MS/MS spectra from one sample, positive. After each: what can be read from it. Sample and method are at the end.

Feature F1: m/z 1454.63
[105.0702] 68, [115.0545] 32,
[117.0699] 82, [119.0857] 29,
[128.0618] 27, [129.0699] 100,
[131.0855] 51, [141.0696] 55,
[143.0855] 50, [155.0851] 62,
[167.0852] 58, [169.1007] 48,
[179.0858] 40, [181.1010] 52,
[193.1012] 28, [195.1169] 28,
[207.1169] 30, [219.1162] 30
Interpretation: Small ions: 169.1007 C13H13+, 155.0851 C12H11+, 143.0855 C11H11+, 141.0696 C11H9+, 131.0855 C10H11+, 129.0699 C10H9+, 117.0699 C9H9+, 105.0702 C8H9+. Formula: undetermined. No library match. RT = 467 s

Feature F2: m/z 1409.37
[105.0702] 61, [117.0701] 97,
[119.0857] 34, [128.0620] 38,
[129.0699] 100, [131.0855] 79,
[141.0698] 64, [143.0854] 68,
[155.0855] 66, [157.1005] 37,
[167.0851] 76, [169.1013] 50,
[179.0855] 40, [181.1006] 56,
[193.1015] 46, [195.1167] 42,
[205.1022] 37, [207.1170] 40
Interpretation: Small ions: 169.1013 C13H13+, 155.0855 C12H11+, 143.0854 C11H11+, 141.0698 C11H9+, 131.0855 C10H11+, 129.0699 C10H9+, 117.0701 C9H9+, 105.0702 C8H9+. Formula: undetermined. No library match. RT = 468 s

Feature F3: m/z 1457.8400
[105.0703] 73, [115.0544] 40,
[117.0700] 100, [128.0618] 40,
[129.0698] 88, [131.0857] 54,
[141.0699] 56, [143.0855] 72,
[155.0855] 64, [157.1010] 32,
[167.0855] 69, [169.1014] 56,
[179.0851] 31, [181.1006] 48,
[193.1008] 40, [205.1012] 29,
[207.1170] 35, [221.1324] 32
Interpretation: Small ions: 169.1014 C13H13+, 155.0855 C12H11+, 143.0855 C11H11+, 141.0699 C11H9+, 131.0857 C10H11+, 129.0698 C10H9+, 117.0700 C9H9+, 105.0703 C8H9+. Formula: undetermined. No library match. RT = 470 s

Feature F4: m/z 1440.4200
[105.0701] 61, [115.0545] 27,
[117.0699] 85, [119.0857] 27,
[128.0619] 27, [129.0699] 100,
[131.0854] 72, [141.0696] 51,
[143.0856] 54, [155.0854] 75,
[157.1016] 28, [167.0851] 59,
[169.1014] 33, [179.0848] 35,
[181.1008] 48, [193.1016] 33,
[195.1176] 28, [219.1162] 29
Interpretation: Small ions: 169.1014 C13H13+, 155.0854 C12H11+, 143.0856 C11H11+, 141.0696 C11H9+, 131.0854 C10H11+, 129.0699 C10H9+, 117.0699 C9H9+, 105.0701 C8H9+. Formula: undetermined. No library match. RT = 470 s

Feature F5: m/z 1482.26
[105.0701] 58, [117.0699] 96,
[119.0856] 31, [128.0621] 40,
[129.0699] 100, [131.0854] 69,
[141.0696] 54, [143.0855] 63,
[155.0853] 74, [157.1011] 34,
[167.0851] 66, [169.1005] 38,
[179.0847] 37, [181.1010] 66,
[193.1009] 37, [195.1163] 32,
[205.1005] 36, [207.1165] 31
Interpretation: Small ions: 169.1005 C13H13+, 155.0853 C12H11+, 143.0855 C11H11+, 141.0696 C11H9+, 131.0854 C10H11+, 129.0699 C10H9+, 117.0699 C9H9+, 105.0701 C8H9+. Formula: undetermined. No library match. RT = 473 s

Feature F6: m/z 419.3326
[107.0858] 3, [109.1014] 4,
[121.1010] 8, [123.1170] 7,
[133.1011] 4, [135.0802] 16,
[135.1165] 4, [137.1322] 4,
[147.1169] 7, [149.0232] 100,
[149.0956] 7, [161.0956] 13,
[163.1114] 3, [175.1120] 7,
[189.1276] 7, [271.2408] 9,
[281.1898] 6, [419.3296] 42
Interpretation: Small ions: 147.1169 C11H15+, 135.0802 C9H11O+, 123.1170 C9H15+. Formula: undetermined. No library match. RT = 475 s

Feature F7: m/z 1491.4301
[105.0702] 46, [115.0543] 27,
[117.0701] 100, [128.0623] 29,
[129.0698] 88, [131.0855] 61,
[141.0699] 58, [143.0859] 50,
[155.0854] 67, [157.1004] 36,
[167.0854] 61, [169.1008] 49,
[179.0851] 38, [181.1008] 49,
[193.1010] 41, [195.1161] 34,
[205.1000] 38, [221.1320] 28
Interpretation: Small ions: 169.1008 C13H13+, 155.0854 C12H11+, 143.0859 C11H11+, 141.0699 C11H9+, 131.0855 C10H11+, 129.0698 C10H9+, 117.0701 C9H9+, 105.0702 C8H9+. Formula: undetermined. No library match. RT = 477 s

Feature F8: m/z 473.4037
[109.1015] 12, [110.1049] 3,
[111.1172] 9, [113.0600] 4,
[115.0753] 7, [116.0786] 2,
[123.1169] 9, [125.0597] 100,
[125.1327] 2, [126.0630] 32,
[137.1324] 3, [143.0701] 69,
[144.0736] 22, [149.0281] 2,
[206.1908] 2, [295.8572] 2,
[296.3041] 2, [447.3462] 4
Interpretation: Best ion formula, uncertain: C27H54NO5+. RT = 477 s

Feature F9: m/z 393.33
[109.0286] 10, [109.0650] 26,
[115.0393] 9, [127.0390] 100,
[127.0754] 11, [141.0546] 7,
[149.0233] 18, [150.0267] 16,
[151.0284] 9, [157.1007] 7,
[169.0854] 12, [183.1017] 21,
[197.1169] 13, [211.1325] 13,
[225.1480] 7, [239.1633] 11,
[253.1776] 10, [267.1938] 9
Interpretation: Small ions: 157.1007 C12H13+, 141.0546 C7H9O3+, 127.0754 C7H11O2+, 127.0390 C6H7O3+, 115.0393 C5H7O3+, 109.0650 C7H9O+, 109.0286 C6H5O2+. Formula: undetermined. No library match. RT = 481 s

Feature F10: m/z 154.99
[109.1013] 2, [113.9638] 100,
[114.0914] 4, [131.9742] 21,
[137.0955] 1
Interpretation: Reads as inorganic or metal-containing ion. (p = 0.65). RT = 490 s

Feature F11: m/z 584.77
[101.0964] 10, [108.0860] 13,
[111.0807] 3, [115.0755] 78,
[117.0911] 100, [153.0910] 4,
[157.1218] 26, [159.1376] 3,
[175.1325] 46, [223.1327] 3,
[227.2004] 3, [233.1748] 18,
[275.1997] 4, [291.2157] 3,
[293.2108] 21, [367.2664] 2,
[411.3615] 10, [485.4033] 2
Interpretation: Small ions: 117.0911 C6H13O2+, 115.0755 C6H11O2+, 101.0964 C6H13O+. Formula: undetermined. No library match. RT = 492 s

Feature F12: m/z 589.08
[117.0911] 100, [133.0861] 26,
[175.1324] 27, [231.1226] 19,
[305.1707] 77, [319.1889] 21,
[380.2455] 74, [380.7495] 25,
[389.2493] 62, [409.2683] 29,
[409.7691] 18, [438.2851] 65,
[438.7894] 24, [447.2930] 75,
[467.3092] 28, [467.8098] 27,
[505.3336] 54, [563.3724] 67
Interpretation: Small ions: 133.0861 C6H13O3+, 117.0911 C6H13O2+. Often a marker: 133.0861 (polyethylene glycol unit); isomers are possible. Formula: undetermined. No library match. RT = 492 s

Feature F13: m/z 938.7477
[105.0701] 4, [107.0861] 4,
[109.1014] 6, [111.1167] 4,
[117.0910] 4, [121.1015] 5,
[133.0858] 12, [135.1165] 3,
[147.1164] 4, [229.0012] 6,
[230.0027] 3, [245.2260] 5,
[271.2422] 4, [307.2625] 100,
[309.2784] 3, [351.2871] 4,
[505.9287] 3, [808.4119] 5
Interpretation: Small ions: 133.0858 C6H13O3+, 109.1014 C8H13+. Formula: undetermined. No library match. RT = 493 s

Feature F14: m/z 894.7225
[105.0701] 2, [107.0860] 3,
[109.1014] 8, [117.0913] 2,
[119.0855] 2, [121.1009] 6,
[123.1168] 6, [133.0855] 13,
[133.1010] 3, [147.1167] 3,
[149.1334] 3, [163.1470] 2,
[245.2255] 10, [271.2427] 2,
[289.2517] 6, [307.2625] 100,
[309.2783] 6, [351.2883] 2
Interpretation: Small ions: 123.1168 C9H15+, 109.1014 C8H13+. Formula: undetermined. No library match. RT = 494 s

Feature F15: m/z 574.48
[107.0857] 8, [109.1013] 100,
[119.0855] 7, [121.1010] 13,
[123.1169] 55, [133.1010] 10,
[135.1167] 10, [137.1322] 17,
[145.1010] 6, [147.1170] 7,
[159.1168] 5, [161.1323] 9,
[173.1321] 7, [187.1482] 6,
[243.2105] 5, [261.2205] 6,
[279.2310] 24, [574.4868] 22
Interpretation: Small ions: 161.1323 C12H17+, 147.1170 C11H15+, 137.1322 C10H17+, 135.1167 C10H15+, 133.1010 C10H13+, 123.1169 C9H15+, 109.1013 C8H13+, 107.0857 C8H11+. Formula: undetermined. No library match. RT = 500 s

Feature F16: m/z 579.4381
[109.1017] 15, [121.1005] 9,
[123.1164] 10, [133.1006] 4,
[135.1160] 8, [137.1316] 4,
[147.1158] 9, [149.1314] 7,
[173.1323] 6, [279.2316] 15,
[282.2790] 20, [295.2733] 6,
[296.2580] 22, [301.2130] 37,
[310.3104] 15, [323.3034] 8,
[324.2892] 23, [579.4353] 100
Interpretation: Small ions: 173.1323 C13H17+, 133.1006 C10H13+, 123.1164 C9H15+, 109.1017 C8H13+. Formula: undetermined. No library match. RT = 500 s

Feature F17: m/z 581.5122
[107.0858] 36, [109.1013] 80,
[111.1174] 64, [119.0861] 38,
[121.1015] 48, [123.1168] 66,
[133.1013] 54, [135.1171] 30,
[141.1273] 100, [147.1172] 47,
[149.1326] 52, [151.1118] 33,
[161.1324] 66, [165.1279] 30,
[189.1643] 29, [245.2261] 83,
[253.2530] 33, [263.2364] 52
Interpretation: Small ions: 161.1324 C12H17+, 149.1326 C11H17+, 147.1172 C11H15+, 141.1273 C9H17O+, 133.1013 C10H13+, 123.1168 C9H15+, 119.0861 C9H11+, 109.1013 C8H13+. Formula: undetermined. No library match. RT = 509 s

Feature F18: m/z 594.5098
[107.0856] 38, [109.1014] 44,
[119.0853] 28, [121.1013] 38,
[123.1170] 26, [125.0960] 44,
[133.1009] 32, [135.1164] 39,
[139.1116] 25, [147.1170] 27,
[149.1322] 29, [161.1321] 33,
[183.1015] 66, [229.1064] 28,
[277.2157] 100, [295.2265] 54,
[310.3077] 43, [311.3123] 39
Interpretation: Small ions: 161.1321 C12H17+, 149.1322 C11H17+, 135.1164 C10H15+, 133.1009 C10H13+, 125.0960 C8H13O+, 119.0853 C9H11+, 109.1014 C8H13+, 107.0856 C8H11+. Formula: undetermined. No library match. RT = 510 s

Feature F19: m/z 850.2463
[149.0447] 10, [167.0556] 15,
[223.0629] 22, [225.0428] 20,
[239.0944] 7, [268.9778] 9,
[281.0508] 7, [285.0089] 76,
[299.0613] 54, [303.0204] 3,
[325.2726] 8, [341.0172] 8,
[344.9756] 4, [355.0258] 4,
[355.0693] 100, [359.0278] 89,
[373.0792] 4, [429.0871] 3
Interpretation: Reads as siloxane background ion. (p = 0.95). RT = 510 s

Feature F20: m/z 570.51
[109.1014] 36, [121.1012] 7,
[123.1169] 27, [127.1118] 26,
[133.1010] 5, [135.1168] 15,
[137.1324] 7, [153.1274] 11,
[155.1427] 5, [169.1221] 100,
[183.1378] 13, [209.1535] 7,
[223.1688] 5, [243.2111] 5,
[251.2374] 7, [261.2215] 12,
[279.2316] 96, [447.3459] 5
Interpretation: Small ions: 169.1221 C10H17O2+, 153.1274 C10H17O+, 137.1324 C10H17+, 135.1168 C10H15+, 127.1118 C8H15O+, 123.1169 C9H15+, 109.1014 C8H13+. Formula: undetermined. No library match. RT = 510 s

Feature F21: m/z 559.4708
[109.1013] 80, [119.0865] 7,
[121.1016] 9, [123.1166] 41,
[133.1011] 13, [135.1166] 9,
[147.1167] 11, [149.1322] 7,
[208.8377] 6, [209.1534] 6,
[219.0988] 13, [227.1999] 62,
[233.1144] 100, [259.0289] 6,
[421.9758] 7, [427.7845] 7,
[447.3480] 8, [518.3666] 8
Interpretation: Small ions: 149.1322 C11H17+, 147.1167 C11H15+, 135.1166 C10H15+, 133.1011 C10H13+, 123.1166 C9H15+, 109.1013 C8H13+. Formula: undetermined. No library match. RT = 511 s

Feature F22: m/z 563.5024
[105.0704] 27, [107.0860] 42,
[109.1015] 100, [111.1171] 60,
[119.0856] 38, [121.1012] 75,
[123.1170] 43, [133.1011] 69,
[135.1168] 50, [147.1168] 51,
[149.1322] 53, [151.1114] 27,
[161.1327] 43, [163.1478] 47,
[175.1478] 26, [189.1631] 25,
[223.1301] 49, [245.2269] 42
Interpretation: Small ions: 163.1478 C12H19+, 149.1322 C11H17+, 147.1168 C11H15+, 135.1168 C10H15+, 133.1011 C10H13+, 123.1170 C9H15+, 111.1171 C8H15+, 109.1015 C8H13+. Formula: undetermined. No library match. RT = 512 s

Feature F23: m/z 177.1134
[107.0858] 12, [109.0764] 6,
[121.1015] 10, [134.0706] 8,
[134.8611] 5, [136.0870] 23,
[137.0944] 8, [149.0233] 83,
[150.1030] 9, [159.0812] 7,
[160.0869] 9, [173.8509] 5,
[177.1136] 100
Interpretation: Small ions: 160.0869 C9H10N3+, 136.0870 C7H10N3+, 134.0706 C7H8N3+, 109.0764 C6H9N2+, 107.0858 C8H11+. Formula: undetermined. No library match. RT = 513 s

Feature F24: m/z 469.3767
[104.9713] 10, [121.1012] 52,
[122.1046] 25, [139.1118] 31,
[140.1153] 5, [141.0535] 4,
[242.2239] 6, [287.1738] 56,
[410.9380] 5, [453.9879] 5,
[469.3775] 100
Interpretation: Small ions: 139.1118 C9H15O+. Formula: undetermined. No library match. RT = 517 s

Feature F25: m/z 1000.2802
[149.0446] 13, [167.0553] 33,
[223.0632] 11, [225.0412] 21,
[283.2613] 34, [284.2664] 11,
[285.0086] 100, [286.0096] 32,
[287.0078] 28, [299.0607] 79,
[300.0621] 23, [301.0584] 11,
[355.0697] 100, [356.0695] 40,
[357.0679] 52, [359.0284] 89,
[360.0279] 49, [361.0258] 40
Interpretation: Reads as siloxane background ion. (p = 0.95). RT = 535 s

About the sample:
The study covers: Homo sapiens, Felis catus
Acquired on: qExactive
Study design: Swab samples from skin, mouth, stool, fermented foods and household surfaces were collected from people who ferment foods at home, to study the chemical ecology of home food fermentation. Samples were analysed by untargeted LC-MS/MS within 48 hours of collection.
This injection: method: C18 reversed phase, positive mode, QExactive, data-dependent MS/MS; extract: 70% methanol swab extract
Title: Fermentation Festival Samples GNPS
